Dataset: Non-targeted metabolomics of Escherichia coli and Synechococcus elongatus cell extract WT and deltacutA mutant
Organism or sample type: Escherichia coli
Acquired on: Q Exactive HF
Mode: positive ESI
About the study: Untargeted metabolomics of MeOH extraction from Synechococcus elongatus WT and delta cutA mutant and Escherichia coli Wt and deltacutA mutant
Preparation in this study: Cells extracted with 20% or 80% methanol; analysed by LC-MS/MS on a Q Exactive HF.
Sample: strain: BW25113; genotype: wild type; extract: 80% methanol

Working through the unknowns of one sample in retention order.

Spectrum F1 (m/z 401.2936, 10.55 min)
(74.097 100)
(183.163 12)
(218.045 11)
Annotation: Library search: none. Ranked ion formulas (unconfirmed): C28H37N2+ (score 0.09, explains 40%). Small ions: 74.097 C4H12N+.

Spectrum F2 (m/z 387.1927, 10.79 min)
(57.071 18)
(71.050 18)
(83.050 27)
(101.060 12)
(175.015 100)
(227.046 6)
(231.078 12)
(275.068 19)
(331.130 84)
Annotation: Ion formula probably C21H27N2O5+.

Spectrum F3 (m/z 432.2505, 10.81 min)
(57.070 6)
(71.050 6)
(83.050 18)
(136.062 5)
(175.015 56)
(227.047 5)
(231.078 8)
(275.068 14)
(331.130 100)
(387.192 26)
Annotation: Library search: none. Ranked ion formulas (unconfirmed): C21H39NO6P+ (score 0.59, explains 79%). Neutral losses: C2H7N to 387.192. Small ions: 83.050 C5H7O+, 71.050 C4H7O+.

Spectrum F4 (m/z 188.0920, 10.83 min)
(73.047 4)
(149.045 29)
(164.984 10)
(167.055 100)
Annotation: Likely siloxane background ion.

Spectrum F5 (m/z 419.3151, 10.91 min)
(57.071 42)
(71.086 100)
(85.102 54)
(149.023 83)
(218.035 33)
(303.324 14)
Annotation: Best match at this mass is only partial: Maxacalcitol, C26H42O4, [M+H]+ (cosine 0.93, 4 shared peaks). Ranked ion formulas (unconfirmed): C26H43O4+ (score 0.70, explains 62%). Top candidate: [M+H]+ of C26H42O4. Small ions: 85.102 C6H13+, 71.086 C5H11+.

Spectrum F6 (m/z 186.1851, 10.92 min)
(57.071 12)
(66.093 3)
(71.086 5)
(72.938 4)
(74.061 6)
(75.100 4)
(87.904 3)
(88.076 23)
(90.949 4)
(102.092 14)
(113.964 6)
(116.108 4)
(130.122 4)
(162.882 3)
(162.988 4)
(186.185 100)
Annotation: [M+H]+ of C11H23NO; a weak lead is undecanamide, CCCCCCCCCCC(N)=O or something close to it.
Ranked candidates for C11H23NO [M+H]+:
  undecanamide, CCCCCCCCCCC(N)=O: 60%
  other: 40%

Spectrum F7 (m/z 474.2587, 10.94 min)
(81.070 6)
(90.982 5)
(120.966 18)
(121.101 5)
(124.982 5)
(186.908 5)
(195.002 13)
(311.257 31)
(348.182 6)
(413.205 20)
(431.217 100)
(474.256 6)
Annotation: A weak lead: LPE 16:1, C21H42NO7P, [M+Na]+.

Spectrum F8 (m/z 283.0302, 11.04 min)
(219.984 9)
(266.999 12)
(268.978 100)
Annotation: Likely inorganic or metal-containing ion. This scan alone may not settle the call.
